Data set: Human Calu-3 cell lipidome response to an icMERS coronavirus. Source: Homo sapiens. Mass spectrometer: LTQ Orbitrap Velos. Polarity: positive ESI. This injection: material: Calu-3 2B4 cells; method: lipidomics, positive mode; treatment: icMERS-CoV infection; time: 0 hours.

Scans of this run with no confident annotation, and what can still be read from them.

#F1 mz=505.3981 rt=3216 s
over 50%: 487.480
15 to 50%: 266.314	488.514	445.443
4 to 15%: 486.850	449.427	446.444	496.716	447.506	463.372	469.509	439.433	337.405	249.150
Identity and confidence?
Tentative composition C30H53N2O4+. A better scan would help confirm this.

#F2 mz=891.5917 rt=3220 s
over 50%: 631.616
15 to 50%: 873.671	607.343 [C26H56O13P+]
4 to 15%: 806.591 [C47H82O10+•]	832.546 [C44H81O12P+•]	583.297	831.515	809.608	709.479	317.046	874.850
Best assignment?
Tentative composition C47H88O13P+. This ion alone may not settle the call. Estimated probability 0.65.

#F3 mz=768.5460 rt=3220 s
over 50%: 146.982 [C2H5NaO4P+]	184.073
15 to 50%: 563.503
4 to 15%: 585.485	95.085 [C7H11+]	564.507	109.101 [C8H13+]
Best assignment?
Ion C41H80NNaO8P+, likely [M+Na]+ of C41H80NO8P; structure open. Likely class: Glycerophospholipids. Estimated probability 0.71.

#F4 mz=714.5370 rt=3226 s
over 50%: 655.467 [C35H69NaO7P+]	146.982 [C2H5NaO4P+]	509.492 [C33H65O3+]
15 to 50%: 531.474 [C33H64NaO3+]
4 to 15%: 184.073	714.540 [precursor]	211.206 [C14H27O+]
Annotation?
Probably PC O-30:0, C38H78NO7P, as [M+Na]+. Estimated probability 0.89.

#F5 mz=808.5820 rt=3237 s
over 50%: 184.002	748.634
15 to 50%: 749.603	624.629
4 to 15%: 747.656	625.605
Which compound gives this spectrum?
A weak lead: PC 38:5, C46H82NO8P, [M+H]+. Much of the strong signal is not assigned to this ion.

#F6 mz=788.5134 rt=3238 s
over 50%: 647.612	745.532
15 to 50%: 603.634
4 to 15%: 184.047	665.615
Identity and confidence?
Tentative composition C43H76NNaO8P+. A better scan would help confirm this. Much of the strong signal is not assigned to this ion.

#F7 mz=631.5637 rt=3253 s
over 50%: 341.305 [C21H41O3+]	631.566 [precursor]	95.085 [C7H11+]	109.101 [C8H13+]
15 to 50%: 123.117 [C9H15+]	97.101 [C7H13+]	121.101 [C9H13+]	135.117 [C10H15+]	161.132 [C12H17+]	137.132 [C10H17+]
4 to 15%: 111.117 [C8H15+]	395.316 [C24H43O4+]	107.085 [C8H11+]	273.258 [C20H33+]
Best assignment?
Ion C41H75O4+, likely [M+H-H2O]+ of C41H76O5; structure open. Estimated probability 0.91.

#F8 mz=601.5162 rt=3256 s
over 50%: 601.519 [precursor]
15 to 50%: 95.085 [C7H11+]	109.101 [C8H13+]	121.101 [C9H13+]	135.117 [C10H15+]	265.253 [C18H33O+]	123.117 [C9H15+]	263.237 [C18H31O+]
4 to 15%: 97.101 [C7H13+]	149.133 [C11H17+]	107.085 [C8H11+]	93.070 [C7H9+]	137.133 [C10H17+]	163.148 [C12H19+]
What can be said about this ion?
Ion C39H69O4+, likely [M+H-H2O]+ of C39H70O5; structure open. Estimated probability 0.84.

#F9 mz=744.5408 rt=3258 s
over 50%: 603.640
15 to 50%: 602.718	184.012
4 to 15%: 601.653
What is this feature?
Tentative composition C41H77NO8P+. The selected precursor is its M+2 isotope peak.

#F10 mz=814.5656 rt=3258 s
over 50%: 755.499 [C43H73NaO7P+]
15 to 50%: 631.506	673.517	629.550	756.503
4 to 15%: 146.982 [C2H5NaO4P+]	164.009 [C2H8NNaO4P+]	814.572 [precursor]	609.524	207.998 [C3H8NNaO6P+]	184.074	632.511	771.495	651.535
Which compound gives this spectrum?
A weak lead: PC O-38:6, C46H82NO7P, [M+Na]+. A better scan would help confirm this. Estimated probability 0.64.

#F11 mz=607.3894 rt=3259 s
over 50%: 95.085 [C7H11+]	109.101 [C8H13+]	495.266 [C30H40O4P+]	97.101 [C7H13+]
15 to 50%: 439.203 [C26H32O4P+]	135.117 [C10H15+]	121.101 [C9H13+]	123.117 [C9H15+]	111.117 [C8H15+]	265.252 [C18H33O+]	266.256	110.104	96.089	149.132 [C11H17+]
Annotation?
Ion C38H56O4P+, likely [M+H]+ of C38H55O4P; structure open. A better scan would help confirm this. Estimated probability 0.82.
Possible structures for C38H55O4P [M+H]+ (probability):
CC(C)(C)c1ccc(OP(=O)(Oc2ccc(C(C)(C)C)cc2C(C)(C)C)Oc2ccc(C(C)(C)C)cc2C(C)(C)C)cc1 (in silico) (0.13)
(2-tert-butylphenyl) bis(2,4-ditert-butylphenyl) phosphate, CC(C)(C)c1ccc(OP(=O)(Oc2ccccc2C(C)(C)C)Oc2ccc(C(C)(C)C)cc2C(C)(C)C)c(C(C)(C)C)c1 (0.03)
not listed (0.84)

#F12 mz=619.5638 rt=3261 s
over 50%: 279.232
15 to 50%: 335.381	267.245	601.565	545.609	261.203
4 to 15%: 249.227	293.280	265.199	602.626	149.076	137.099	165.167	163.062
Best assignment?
Composition C40H75O4+; not identified further. A better scan would help confirm this.

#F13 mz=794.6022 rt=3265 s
over 50%: 184.039 [C11H6NO2+]	735.618
15 to 50%: 185.026	611.619
4 to 15%: 653.680
Identity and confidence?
Probably PC O-38:5, C46H84NO7P, as [M+H]+. A better scan would help confirm this. Estimated probability 0.80.

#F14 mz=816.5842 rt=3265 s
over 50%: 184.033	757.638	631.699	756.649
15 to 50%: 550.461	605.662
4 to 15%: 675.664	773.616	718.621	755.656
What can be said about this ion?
Tentative composition C46H84NNaO7P+. This ion alone may not settle the call. Much of the strong signal is not assigned to this ion.

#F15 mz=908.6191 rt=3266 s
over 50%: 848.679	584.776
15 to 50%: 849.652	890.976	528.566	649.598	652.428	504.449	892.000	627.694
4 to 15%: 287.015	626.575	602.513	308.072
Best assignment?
Tentative composition C47H91NO13P+. A better scan would help confirm this.

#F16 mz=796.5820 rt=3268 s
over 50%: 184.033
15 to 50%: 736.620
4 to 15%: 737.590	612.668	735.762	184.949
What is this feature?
Tentative composition C45H83NO8P+. A better scan would help confirm this.

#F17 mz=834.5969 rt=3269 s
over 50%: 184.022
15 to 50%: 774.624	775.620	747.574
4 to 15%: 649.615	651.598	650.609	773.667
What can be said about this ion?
Tentative composition C48H85NO8P+. A better scan would help confirm this.

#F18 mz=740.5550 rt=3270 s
over 50%: 681.483 [C37H71NaO7P+]
15 to 50%: 535.509 [C35H67O3+]	740.557 [precursor]	146.982 [C2H5NaO4P+]
4 to 15%: 557.491	682.487
What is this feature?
A weak lead: PC O-32:1, C40H80NO7P, [M+Na]+. Estimated probability 0.55.

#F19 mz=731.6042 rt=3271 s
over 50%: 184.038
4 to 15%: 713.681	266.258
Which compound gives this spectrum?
Composition C41H84N2O6P+; not identified further. A better scan would help confirm this.

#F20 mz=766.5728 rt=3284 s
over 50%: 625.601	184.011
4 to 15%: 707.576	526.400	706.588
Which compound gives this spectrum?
Tentative composition C44H81NO7P+. A better scan would help confirm this.

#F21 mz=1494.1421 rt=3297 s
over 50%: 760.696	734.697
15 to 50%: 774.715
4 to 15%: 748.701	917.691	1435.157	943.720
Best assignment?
Tentative composition C80H164N2NaO16P2+. This ion alone may not settle the call. Much of the strong signal is not assigned to this ion.

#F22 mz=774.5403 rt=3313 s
over 50%: 390.280 [C27H36NO+]
15 to 50%: 385.281	756.606
4 to 15%: 198.007 [C8H7O4P+•]
What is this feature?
Tentative composition C45H77NO7P+. Estimated probability 0.82.

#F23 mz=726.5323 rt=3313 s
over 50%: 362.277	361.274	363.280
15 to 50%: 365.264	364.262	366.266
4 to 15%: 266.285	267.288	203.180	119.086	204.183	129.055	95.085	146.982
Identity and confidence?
Composition C41H75NO7P+; not identified further. Likely class: Glycerophospholipids. The selected precursor is its M+2 isotope peak. Estimated probability 0.92.

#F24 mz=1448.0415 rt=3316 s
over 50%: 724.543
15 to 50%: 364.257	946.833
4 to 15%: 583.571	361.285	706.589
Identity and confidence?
Composition C82H149N2O14P2+; not identified further. This ion alone may not settle the call. Much of the strong signal is not assigned to this ion.

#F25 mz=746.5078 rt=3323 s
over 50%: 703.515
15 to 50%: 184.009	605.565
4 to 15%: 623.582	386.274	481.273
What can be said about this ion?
Tentative composition C41H74NNaO7P+. A better scan would help confirm this. Much of the strong signal is not assigned to this ion.

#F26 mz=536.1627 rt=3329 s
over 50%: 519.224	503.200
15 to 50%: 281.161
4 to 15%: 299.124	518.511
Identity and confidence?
Reads as siloxane background ion. A better scan would help confirm this. Estimated probability 0.93.

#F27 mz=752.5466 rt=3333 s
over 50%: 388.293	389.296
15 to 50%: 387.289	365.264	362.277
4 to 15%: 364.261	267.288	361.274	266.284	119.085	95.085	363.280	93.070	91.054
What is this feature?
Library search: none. Formula: undetermined. By mass alone: 119.085 C9H11+, 95.085 C7H11+, 93.070 C7H9+, 91.054 C7H7+.

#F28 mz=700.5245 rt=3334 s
over 50%: 364.298 [C19H43NO3P+]
15 to 50%: 337.326
4 to 15%: 682.627
Best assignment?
Composition C39H75NO7P+; not identified further. A better scan would help confirm this. Estimated probability 0.97.

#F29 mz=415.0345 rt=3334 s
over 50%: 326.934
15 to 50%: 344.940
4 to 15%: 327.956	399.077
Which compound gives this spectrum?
Reads as inorganic or metal-containing ion. Estimated probability 0.80.
